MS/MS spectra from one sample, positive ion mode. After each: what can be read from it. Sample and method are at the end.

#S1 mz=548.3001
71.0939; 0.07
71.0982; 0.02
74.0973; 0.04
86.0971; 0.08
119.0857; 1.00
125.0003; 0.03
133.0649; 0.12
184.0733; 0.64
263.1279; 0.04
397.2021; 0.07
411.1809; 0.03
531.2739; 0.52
Fragments with one fitting formula: 119.0857 C9H11+, 86.0971 C5H12N+. Formula candidates: C26H47NO9P+ 0.17. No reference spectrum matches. Eluted at 11.5 min.

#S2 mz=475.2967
57.0708; 0.18 C4H9+
72.9064; 0.05
225.0436; 0.02
251.0468; 0.73 C12H12O4P+
299.0626; 0.05
307.1094; 1.00 C16H20O4P+
355.0721; 0.02
363.1719; 0.52
419.2348; 0.68 C24H36O4P+ (C4H8 lost)
475.2963; 0.99 C28H44O4P+ (precursor)
[M+H]+ of C28H43O4P; best candidate, uncertain: bis(2,4-ditert-butylphenyl) hydrogen phosphate, CC(C)(C)c1ccc(OP(=O)(O)Oc2ccc(C(C)(C)C)cc2C(C)(C)C)c(C(C)(C)C)c1. Likely class: Organic phosphoric acids and derivatives. Eluted at 11.6 min.
Chance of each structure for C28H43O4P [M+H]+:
  bis(2,4-ditert-butylphenyl) hydrogen phosphate, CC(C)(C)c1ccc(OP(=O)(O)Oc2ccc(C(C)(C)C)cc2C(C)(C)C)c(C(C)(C)C)c1 (0.58)
  none of these (0.42)

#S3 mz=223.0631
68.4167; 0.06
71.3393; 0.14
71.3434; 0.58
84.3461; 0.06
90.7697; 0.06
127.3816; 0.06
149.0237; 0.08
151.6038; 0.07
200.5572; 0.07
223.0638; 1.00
Reads as calcium adduct ion (CaC10H15O3+). A better scan would help confirm this. Eluted at 11.5 min.

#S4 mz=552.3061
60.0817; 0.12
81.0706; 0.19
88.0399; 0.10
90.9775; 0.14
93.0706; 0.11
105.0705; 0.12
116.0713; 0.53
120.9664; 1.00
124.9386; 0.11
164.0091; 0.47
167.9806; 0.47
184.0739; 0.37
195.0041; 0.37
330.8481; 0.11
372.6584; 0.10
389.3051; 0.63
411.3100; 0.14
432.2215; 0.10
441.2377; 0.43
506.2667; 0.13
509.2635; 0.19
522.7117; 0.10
Losses from the precursor: C2H6O to 506.2667. Fragments with one fitting formula: 116.0713 C5H10NO2+, 105.0705 C8H9+, 93.0706 C7H9+, 88.0399 C3H6NO2+, 81.0706 C6H9+, 60.0817 C3H10N+. No formula scored well. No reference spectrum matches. Eluted at 11.6 min.

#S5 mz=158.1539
57.0707; 0.02 C4H9+
90.9227; 0.01
102.0918; 0.23 C5H12NO+ (C4H8 lost)
158.1541; 1.00 C9H20NO+ (precursor)
Likely formula C9H19NO ([M+H]+, ion C9H20NO+). Eluted at 11.6 min.
Chance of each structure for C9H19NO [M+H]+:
  N-tert-butyl-2,2-dimethylpropanamide, CC(C)(C)NC(=O)C(C)(C)C (0.18)
  3-(tert-butylamino)pentan-2-one, CCC(NC(C)(C)C)C(C)=O (0.08)
  none of these (0.74)

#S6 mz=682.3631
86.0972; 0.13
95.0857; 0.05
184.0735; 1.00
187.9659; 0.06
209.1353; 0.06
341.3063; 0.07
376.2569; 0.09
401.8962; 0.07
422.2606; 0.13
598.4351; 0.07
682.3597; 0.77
Fragments with one fitting formula: 95.0857 C7H11+, 86.0972 C5H12N+. No formula scored well. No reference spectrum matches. Eluted at 11.5 min.

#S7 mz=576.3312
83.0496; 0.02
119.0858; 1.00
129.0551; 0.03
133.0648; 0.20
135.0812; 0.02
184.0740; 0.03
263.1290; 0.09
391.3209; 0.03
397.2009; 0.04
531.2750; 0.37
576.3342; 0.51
Losses from the precursor: C2H7N to 531.2750. Formula candidates: C35H46NO6+ 0.67. Assuming C35H46NO6+: main product ions: 531.2750 C33H39O6+, 263.1290 C15H19O4+, 133.0648 C9H9O+, 119.0858 C9H11+. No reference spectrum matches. Eluted at 11.5 min.

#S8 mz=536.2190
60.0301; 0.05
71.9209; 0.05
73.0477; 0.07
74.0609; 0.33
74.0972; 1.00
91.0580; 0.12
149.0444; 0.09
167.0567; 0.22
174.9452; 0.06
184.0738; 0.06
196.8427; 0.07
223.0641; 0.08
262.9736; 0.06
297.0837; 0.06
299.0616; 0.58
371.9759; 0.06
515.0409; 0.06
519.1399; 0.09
Likely siloxane background ion. Eluted at 11.5 min.

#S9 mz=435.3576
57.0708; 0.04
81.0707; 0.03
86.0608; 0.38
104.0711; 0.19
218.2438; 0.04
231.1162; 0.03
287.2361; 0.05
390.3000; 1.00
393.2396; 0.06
Tentative composition C26H47N2O3+. Eluted at 11.6 min.

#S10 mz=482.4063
57.0708; 0.09 C4H9+
62.0609; 0.16
69.0708; 0.05 C5H9+
71.0864; 0.10 C5H11+
81.0708; 0.03
83.0863; 0.05 C6H11+
85.1021; 0.04 C6H13+
89.0603; 0.86
95.0862; 0.04 C7H11+
97.1019; 0.04 C7H13+
104.1077; 0.05
109.1015; 0.04 C8H13+
133.0860; 0.32
177.1127; 0.05
223.0647; 0.04
283.1751; 0.45 C12H27O7+
339.2890; 0.13
340.2923; 0.10
341.2970; 0.46
464.3042; 0.30
465.3790; 0.45 C25H53O7+ (NH3 lost)
482.4055; 1.00 C25H56NO7+ (precursor)
Likely formula C25H52O7 ([M+NH4]+, ion C25H56NO7+). A better scan would help confirm this. Eluted at 11.6 min.
Chance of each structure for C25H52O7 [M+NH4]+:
  CCCCCCCCCCCCCOCCOCCOCCOCCOCCOCCO (0.22)
  CCCCCCCCCCCC(C)OCCOCCOCCOCCOCCOCCO (in silico) (0.05)
  none of these (0.73)

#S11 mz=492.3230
57.0706; 0.03
60.0817; 0.02
184.0745; 0.02
225.0440; 0.02
251.0473; 0.15 C12H12O4P+
299.0615; 0.04
307.1090; 0.47
345.2078; 0.02
363.1721; 0.72 C20H28O4P+
419.2350; 0.08 C24H36O4P+ (C4H11N lost)
475.2975; 1.00 C28H44O4P+ (NH3 lost)
492.3236; 0.09 C28H47NO4P+ (precursor)
[M+NH4]+ of C28H43O4P, probably bis(2,4-ditert-butylphenyl) hydrogen phosphate, CC(C)(C)c1ccc(OP(=O)(O)Oc2ccc(C(C)(C)C)cc2C(C)(C)C)c(C(C)(C)C)c1. Likely class: Organic phosphoric acids and derivatives. Eluted at 11.5 min.
Chance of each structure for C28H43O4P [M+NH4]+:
  bis(2,4-ditert-butylphenyl) hydrogen phosphate, CC(C)(C)c1ccc(OP(=O)(O)Oc2ccc(C(C)(C)C)cc2C(C)(C)C)c(C(C)(C)C)c1 (0.72)
  none of these (0.28)

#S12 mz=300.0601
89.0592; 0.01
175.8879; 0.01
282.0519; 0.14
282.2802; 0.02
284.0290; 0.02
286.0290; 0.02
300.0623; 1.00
Losses from the precursor: H2O to 282.0519. Formula candidates: C14H10N3O5+ 0.15. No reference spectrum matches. Eluted at 11.5 min.

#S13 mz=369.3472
62.0611; 0.35 C2H8NO+
67.0552; 0.04 C5H7+
69.0709; 0.08 C5H9+
81.0707; 0.06 C6H9+
87.0447; 0.06 C4H7O2+
91.0549; 0.05 C7H7+
95.0862; 0.05 C7H11+
97.1021; 0.04
98.1058; 0.03
109.1019; 0.05 C8H13+
128.1438; 0.04
140.1832; 0.03
226.7508; 0.04
280.1125; 0.03
297.9055; 0.03
324.2899; 1.00 C20H38NO2+ (C2H7N lost)
350.8533; 0.04
351.2893; 0.22
Tentatively the lipid NAE 20:2 (C22H41NO2, [M+NH4]+). Eluted at 11.6 min.

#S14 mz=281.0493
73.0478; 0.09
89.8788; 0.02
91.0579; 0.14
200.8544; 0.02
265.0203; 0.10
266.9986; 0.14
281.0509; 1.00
Likely siloxane background ion. Eluted at 11.5 min.

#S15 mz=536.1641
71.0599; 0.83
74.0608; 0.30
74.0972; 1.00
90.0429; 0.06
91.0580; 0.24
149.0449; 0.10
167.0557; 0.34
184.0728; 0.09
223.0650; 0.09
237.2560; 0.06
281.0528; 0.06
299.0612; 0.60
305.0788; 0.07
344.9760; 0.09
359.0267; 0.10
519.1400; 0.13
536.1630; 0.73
Likely siloxane background ion. A better scan would help confirm this. Eluted at 11.5 min.

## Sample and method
Source: Mus musculus
MS platform: Q Exactive
Genotype: wild type
Method: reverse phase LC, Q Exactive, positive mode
Extract: chloroform lipid extract, 3x diluted
Material: whole brain
Study: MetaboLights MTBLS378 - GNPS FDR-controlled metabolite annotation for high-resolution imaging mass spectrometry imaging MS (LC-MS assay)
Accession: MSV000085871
